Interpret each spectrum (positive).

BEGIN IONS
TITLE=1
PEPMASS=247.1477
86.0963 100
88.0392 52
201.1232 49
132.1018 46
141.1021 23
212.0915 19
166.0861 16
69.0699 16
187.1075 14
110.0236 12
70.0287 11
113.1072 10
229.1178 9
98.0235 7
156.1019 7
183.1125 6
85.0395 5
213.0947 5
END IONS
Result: C10H20N3O4+; most likely C10H19N3O4 as [M+H]+. No structure assigned. The selected precursor is its M+1 isotope peak. Estimated probability 0.71. RT = 2.4 min

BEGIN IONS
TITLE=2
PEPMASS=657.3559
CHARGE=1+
214.1183 100 C9H16N3O3+
186.1236 88 C8H16N3O2+
72.0807 63 C4H10N+
116.0705 52 C5H10NO2+
141.1021 29 C7H13N2O+
127.0865 24 C6H11N2O+
169.0969 24 C8H13N2O2+
329.1812 19
70.0651 18 C4H8N+
87.0551 9 C3H7N2O+
98.0234 6 C4H4NO2+
124.0758 5 C7H10NO+
110.0713 3
99.0917 3
55.0545 3
84.0806 2
82.0648 2
114.0549 2
END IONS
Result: C28H49N8O10+; most likely C14H24N4O5 as [2M+H]+. No structure assigned. Class: Carboxylic acids and derivatives. Another ion of the same compound would help confirm this. Estimated probability 0.84. RT = 3.0 min

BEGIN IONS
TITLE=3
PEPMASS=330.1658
72.0807 100 C4H10N+
116.0705 99 C5H10NO2+
186.1235 68 C8H16N3O2+
70.0651 56 C4H8N+
187.1267 46
127.0865 29 C6H11N2O+
214.1184 29 C9H16N3O3+
215.1215 27
141.1021 25 C7H13N2O+
73.0840 20
187.1075 17 C8H15N2O3+
169.0970 15 C8H13N2O2+
86.0963 15 C5H12N+
117.0739 13
142.1057 12
87.0552 12 C3H7N2O+
98.0236 10 C4H4NO2+
170.1006 9
END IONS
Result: Best ion formula, uncertain: C14H24N3O6+. Another ion of the same compound would help confirm this. Estimated probability 0.89. RT = 3.0 min

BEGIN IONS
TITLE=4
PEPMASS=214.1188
72.0807 100 C4H10N+
186.1236 38 C8H16N3O2+ (CO lost)
141.1021 37 C7H13N2O+ (C2H3NO2 lost)
127.0865 34 C6H11N2O+ (C3H5NO2 lost)
169.0970 20 C8H13N2O2+ (CH3NO lost)
87.0552 17 C3H7N2O+
98.0236 13 C4H4NO2+
96.0807 9 C6H10N+
124.0754 8 C7H10NO+ (C2H6N2O2 lost)
82.0650 8 C5H8N+
55.0545 7 C4H7+
99.0916 6 C5H11N2+
84.0807 4 C5H10N+
86.0963 4
129.1020 4
70.0652 3
70.0287 3
85.0396 2
END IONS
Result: The ion is C9H16N3O3+. Class: Carboxylic acids and derivatives. Estimated probability 0.97. RT = 3.0 min.
Possible structures (probability): Asn-Val, CC(C)C(NC(=O)C(N)CC(N)=O)C(=O)O as [M+H-H2O]+: 0.22; 2-[(2S,5S)-3,6-dioxo-5-propan-2-ylpiperazin-2-yl]acetamide, CC(C)C1NC(=O)C(CC(N)=O)NC1=O as [M+H]+ (in silico): 0.13; something else: 0.65

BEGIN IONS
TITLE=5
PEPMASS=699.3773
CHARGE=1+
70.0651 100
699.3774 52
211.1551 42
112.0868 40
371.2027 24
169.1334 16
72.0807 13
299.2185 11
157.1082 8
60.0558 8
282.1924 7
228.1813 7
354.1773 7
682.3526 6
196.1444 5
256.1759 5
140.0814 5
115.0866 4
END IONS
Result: Candidate ion formulas, none certain: C38H48FN8O4+ (score 0.22, explains 100%); C28H55N6O14+ (score 0.18, explains 97%). Fragments with one fitting formula: 169.1334 C9H17N2O+, 157.1082 C6H13N4O+, 112.0868 C5H10N3+, 72.0807 C4H10N+, 70.0651 C4H8N+. Commonly read as 70.0651 (proline immonium), though other structures fit. RT = 3.1 min

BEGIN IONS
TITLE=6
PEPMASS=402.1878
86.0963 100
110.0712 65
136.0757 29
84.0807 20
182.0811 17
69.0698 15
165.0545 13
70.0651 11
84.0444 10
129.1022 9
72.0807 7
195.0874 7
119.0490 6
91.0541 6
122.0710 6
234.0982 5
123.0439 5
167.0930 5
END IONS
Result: Candidate ion formulas, none certain: C18H32N3O3S2+ (score 0.45, explains 97%). Fragments with one fitting formula: 136.0757 C8H10NO+, 129.1022 C6H13N2O+, 123.0439 C7H7O2+, 122.0710 C6H8N3+, 110.0712 C5H8N3+, 91.0541 C7H7+, 86.0963 C5H12N+, 84.0807 C5H10N+, 84.0444 C4H6NO+, 72.0807 C4H10N+, 70.0651 C4H8N+, 69.0698 C5H9+. Commonly read as 136.0757 (tyrosine immonium), 110.0712 (histidine immonium), 86.0963 (leucine or isoleucine immonium), though other structures fit. RT = 3.2 min

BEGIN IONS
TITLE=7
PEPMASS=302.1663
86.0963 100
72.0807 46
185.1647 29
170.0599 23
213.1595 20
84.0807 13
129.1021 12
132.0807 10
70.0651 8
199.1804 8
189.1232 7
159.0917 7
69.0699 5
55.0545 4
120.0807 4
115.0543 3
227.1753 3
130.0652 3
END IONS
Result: Fragments with one fitting formula: 132.0807 C9H10N+, 129.1021 C6H13N2O+, 86.0963 C5H12N+, 84.0807 C5H10N+, 72.0807 C4H10N+, 70.0651 C4H8N+, 69.0699 C5H9+. Commonly read as 86.0963 (leucine or isoleucine immonium), though other structures fit. RT = 3.3 min

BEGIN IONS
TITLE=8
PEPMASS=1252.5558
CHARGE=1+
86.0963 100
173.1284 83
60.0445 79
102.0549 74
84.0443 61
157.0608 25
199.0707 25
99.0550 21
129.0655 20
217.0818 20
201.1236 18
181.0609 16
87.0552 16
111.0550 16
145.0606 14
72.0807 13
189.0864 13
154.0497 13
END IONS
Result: Fragments with one fitting formula: 173.1284 C8H17N2O2+, 157.0608 C6H9N2O3+, 154.0497 C7H8NO3+, 145.0606 C5H9N2O3+, 129.0655 C5H9N2O2+, 111.0550 C5H7N2O+, 102.0549 C4H8NO2+, 99.0550 C4H7N2O+, 87.0552 C3H7N2O+, 86.0963 C5H12N+, 84.0443 C4H6NO+, 72.0807 C4H10N+, 60.0445 C2H6NO+. Commonly read as 86.0963 (leucine or isoleucine immonium), 84.0443 (glutamate or glutamine fragment), though other structures fit. RT = 3.5 min

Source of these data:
Organism or sample type: Mus musculus
Acquired on: Q Exactive
Study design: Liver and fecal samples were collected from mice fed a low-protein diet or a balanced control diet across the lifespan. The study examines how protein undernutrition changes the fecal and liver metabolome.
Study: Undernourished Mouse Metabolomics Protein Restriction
